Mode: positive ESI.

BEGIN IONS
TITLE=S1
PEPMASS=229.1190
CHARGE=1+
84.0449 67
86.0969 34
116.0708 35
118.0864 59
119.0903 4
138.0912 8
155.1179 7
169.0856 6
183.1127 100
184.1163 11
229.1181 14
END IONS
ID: Best ion formula, uncertain: C10H17N2O4+. This scan alone may not settle the call. RT = 58 s.
Annotated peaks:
m/z 84.0449 C4H6NO+
m/z 86.0969 C5H12N+
m/z 116.0708 C5H10NO2+
m/z 118.0864 C5H12NO2+
m/z 138.0912 C8H12NO+
m/z 155.1179 C8H15N2O+
m/z 169.0856 C9H13O3+
m/z 183.1127 C9H15N2O2+
m/z 229.1181 C10H17N2O4+ precursor

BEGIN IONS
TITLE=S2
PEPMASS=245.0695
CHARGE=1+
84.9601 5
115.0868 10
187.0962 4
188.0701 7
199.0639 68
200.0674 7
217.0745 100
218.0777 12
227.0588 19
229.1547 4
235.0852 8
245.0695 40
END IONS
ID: Likely metal adduct ion. RT = 58 s

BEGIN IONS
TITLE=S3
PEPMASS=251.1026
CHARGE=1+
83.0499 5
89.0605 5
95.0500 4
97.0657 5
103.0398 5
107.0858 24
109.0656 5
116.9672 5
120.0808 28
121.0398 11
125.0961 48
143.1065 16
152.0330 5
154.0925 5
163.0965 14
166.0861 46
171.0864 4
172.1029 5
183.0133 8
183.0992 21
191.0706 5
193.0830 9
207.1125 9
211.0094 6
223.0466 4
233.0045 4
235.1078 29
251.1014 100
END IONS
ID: Losses from the precursor: CO2 to 207.1125. Formula candidates: C12H15N2O4+, score 0.65. The first would be C12H14N2O4 as [M+H]+. Assuming C12H15N2O4+: main product ions: 207.1125 C11H15N2O2+, 191.0706 C11H11O3+, 166.0861 C9H12NO2+, 121.0398 C6H5N2O+, 120.0808 C8H10N+, 109.0656 C7H9O+, 107.0858 C8H11+, 103.0398 C4H7O3+, 97.0657 C6H9O+, 95.0500 C6H7O+, 89.0605 C4H9O2+, 83.0499 C5H7O+. RT = 59 s

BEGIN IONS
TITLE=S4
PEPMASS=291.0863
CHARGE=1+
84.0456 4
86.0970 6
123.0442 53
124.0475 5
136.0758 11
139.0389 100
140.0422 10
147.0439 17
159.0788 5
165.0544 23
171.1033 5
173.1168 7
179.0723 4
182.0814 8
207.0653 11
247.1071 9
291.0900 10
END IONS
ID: Tentatively epicatechin, Oc1cc(O)c2c(c1)OC(c1ccc(O)c(O)c1)C(O)C2 (C15H14O6, [M+H]+). This scan alone may not settle the call. RT = 59 s.
Annotated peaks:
m/z 123.0442 C7H7O2+
m/z 139.0389 C7H7O3+
m/z 147.0439 C9H7O2+
m/z 165.0544 C9H9O3+
m/z 207.0653 C11H11O4+
Chance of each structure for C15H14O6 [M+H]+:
epicatechin, Oc1cc(O)c2c(c1)OC(c1ccc(O)c(O)c1)C(O)C2 0.57
Oc1cc(O)c(CC2OC2c2ccc(O)c(O)c2)c(O)c1 0.03
2-(2,3-dihydroxyphenyl)-3,4-dihydro-2H-chromene-3,5,7-triol, Oc1cc(O)c2c(c1)OC(c1cccc(O)c1O)C(O)C2 0.03
not listed 0.37

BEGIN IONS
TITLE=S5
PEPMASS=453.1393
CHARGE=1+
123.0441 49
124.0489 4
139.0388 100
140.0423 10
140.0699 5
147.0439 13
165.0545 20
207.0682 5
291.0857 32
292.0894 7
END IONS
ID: [M+H]+ of C21H24O11; a weak lead is Catechin 7-O-glucopyranoside, OCC1OC(Oc2cc(O)c3c(c2)OC(c2ccc(O)c(O)c2)C(O)C3)C(O)C(O)C1O or something close to it. RT = 59 s.
Annotated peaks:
m/z 123.0441 C7H7O2+
m/z 139.0388 C7H7O3+
m/z 147.0439 C9H7O2+
m/z 165.0545 C9H9O3+
m/z 291.0857 C15H15O6+
Chance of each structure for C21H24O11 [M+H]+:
Catechin 7-O-glucopyranoside, OCC1OC(Oc2cc(O)c3c(c2)OC(c2ccc(O)c(O)c2)C(O)C3)C(O)C(O)C1O 0.50
Catechin-5-O-glucoside, OCC1OC(Oc2cc(O)cc3c2CC(O)C(c2ccc(O)c(O)c2)O3)C(O)C(O)C1O 0.17
Catechin 4'-O-glucopyranoside, OCC1OC(Oc2ccc(C3Oc4cc(O)cc(O)c4CC3O)cc2O)C(O)C(O)C1O 0.07
Catechin 3'-glucoside, OCC1OC(Oc2cc(C3Oc4cc(O)cc(O)c4CC3O)ccc2O)C(O)C(O)C1O 0.05
not listed 0.21

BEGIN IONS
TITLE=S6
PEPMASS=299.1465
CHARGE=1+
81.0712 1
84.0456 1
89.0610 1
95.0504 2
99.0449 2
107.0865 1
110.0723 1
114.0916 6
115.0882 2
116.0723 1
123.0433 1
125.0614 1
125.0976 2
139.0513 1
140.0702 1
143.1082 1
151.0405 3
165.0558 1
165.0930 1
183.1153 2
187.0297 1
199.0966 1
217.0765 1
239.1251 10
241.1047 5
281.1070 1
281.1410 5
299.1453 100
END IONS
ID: Best ion formula, uncertain: C13H24NaO6+. This scan alone may not settle the call. RT = 59 s

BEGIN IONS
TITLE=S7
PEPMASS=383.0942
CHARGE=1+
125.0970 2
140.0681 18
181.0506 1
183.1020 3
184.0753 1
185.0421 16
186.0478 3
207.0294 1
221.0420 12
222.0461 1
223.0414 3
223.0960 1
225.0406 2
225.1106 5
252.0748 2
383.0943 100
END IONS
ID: Likely formula C15H20O10 ([M+Na]+, ion C15H20NaO10+). RT = 60 s.
Annotated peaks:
m/z 183.1020 C10H15O3+
m/z 185.0421 C6H10NaO5+
m/z 207.0294 C10H7O5+
m/z 221.0420 C9H10NaO5+
m/z 223.0414 C5H12NaO8+
m/z 223.0960 C12H15O4+
m/z 383.0943 C15H20NaO10+ precursor
Chance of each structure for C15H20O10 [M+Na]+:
Glucosyringic acid, COc1cc(C(=O)O)cc(OC)c1OC1OC(CO)C(O)C(O)C1O 0.06
Benzoic acid + 1O, 2MeO, O-Hex, COc1cc(C(=O)OC2OC(CO)C(O)C(O)C2O)cc(OC)c1O 0.06
not listed 0.88

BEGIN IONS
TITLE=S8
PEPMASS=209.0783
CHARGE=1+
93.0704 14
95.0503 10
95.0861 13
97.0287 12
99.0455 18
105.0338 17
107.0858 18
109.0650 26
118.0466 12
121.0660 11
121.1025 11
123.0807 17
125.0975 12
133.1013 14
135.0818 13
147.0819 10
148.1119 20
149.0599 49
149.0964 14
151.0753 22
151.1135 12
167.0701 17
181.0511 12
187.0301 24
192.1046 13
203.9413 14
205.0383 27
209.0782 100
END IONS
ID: Best ion formula, uncertain: C9H14NaO4+. This scan alone may not settle the call. RT = 61 s

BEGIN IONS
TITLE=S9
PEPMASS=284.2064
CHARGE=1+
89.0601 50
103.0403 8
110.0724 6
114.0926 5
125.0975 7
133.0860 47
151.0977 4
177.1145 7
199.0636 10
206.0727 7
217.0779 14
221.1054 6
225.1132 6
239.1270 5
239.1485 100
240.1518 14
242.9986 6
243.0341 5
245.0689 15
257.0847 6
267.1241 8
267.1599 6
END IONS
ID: Likely formula C12H26O6 ([M+NH4]+, ion C12H30NO6+). This scan alone may not settle the call. RT = 61 s.
Annotated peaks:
m/z 89.0601 C4H9O2+
m/z 133.0860 C6H13O3+
m/z 239.1485 C10H23O6+

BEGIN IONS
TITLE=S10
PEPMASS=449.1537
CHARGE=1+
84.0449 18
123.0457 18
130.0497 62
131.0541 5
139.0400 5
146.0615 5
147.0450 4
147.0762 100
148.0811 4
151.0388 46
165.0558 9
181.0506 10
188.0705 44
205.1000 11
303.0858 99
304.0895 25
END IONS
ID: Likely formula C21H24N2O9 ([M+H]+, ion C21H25N2O9+). RT = 62 s.
Annotated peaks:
m/z 84.0449 C4H6NO+
m/z 130.0497 C5H8NO3+
m/z 147.0762 C5H11N2O3+
m/z 151.0388 C8H7O3+
m/z 188.0705 C11H10NO2+
m/z 303.0858 C16H15O6+
Chance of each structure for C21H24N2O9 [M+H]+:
NC(=O)CCC(NCc1c(O)cc(O)c2c1OC(c1ccc(O)c(O)c1)C(O)C2)C(=O)O (in silico) 0.15
not listed 0.85

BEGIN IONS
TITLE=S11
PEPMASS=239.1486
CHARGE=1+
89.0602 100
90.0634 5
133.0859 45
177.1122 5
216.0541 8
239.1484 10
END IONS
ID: Tentatively pentaethylene glycol, OCCOCCOCCOCCOCCO (C10H22O6, [M+H]+). Likely class: Organooxygen compounds. RT = 63 s.
Annotated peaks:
m/z 89.0602 C4H9O2+
m/z 133.0859 C6H13O3+
m/z 177.1122 C8H17O4+
m/z 239.1484 C10H23O6+ precursor
Chance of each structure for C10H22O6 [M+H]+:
pentaethylene glycol, OCCOCCOCCOCCOCCO 0.52
not listed 0.48

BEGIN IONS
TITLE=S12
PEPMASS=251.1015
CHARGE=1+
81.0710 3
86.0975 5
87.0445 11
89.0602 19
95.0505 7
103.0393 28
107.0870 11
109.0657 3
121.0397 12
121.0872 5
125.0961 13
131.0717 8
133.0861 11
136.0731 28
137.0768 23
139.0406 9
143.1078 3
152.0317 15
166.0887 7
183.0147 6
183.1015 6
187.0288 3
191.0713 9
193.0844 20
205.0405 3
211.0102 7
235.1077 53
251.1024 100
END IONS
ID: Fragments with one fitting formula: 133.0861 C6H13O3+, 103.0393 C4H7O3+, 89.0602 C4H9O2+, 87.0445 C4H7O2+. Formula candidates: C12H15N2O4+, score 0.16. RT = 64 s

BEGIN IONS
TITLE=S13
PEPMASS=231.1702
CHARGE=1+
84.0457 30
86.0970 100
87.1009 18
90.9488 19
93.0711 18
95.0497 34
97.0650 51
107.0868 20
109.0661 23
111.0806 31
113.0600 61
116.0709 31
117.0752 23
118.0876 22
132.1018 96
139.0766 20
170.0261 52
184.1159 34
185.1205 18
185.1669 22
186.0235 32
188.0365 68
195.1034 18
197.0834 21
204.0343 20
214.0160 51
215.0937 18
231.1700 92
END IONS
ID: Likely formula C11H22N2O3 ([M+H]+, ion C11H23N2O3+). RT = 65 s

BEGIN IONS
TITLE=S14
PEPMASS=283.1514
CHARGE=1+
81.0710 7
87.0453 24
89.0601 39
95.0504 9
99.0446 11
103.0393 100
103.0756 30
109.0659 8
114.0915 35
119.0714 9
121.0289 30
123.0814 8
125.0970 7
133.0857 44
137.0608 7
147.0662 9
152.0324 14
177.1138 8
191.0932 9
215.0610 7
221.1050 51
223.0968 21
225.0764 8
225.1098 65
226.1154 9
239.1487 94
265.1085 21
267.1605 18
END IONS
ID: Fragments with one fitting formula: 133.0857 C6H13O3+, 114.0915 C6H12NO+, 103.0756 C5H11O2+, 103.0393 C4H7O3+, 99.0446 C5H7O2+, 89.0601 C4H9O2+. RT = 66 s

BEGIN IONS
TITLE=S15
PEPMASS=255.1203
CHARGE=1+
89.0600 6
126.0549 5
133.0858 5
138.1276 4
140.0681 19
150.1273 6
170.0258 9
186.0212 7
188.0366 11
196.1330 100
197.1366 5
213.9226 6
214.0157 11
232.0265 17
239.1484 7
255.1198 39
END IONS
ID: Fragments with one fitting formula: 150.1273 C10H16N+, 133.0858 C6H13O3+, 89.0600 C4H9O2+. RT = 67 s

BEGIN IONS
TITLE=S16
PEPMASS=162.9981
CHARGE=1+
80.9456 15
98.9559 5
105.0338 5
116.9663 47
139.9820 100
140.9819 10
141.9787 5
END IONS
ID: Likely inorganic or metal-containing ion. RT = 67 s

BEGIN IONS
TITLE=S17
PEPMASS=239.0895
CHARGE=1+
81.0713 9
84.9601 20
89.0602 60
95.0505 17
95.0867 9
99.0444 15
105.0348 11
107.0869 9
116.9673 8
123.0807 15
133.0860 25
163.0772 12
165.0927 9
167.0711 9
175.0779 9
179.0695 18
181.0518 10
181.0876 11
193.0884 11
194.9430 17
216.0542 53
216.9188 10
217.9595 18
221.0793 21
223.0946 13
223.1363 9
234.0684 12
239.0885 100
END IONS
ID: Best ion formula, uncertain: C10H16NaO5+. This scan alone may not settle the call. RT = 67 s

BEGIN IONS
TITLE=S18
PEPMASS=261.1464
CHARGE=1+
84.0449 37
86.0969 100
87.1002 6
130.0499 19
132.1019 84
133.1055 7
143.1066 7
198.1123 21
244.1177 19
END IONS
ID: Fragments with one fitting formula: 143.1066 C8H15O2+, 132.1019 C6H14NO2+, 130.0499 C5H8NO3+, 86.0969 C5H12N+, 84.0449 C4H6NO+. RT = 68 s

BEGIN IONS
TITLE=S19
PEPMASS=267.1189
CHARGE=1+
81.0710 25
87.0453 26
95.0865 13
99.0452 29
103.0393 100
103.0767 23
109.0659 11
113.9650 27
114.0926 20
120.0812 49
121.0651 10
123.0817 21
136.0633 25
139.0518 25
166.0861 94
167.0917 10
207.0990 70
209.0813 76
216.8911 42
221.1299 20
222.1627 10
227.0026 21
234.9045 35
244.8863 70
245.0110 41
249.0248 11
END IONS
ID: Losses from the precursor: C2H4O2 to 207.0990. Fragments with one fitting formula: 103.0393 C4H7O3+. RT = 68 s

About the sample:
Listed for the study as a whole: Homo sapiens, environmental samples
Mass spectrometer: Orbitrap (Q-Exactive)
Preparation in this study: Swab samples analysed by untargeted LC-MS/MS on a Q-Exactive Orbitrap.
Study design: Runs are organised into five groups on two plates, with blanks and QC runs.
Sample: material: swab
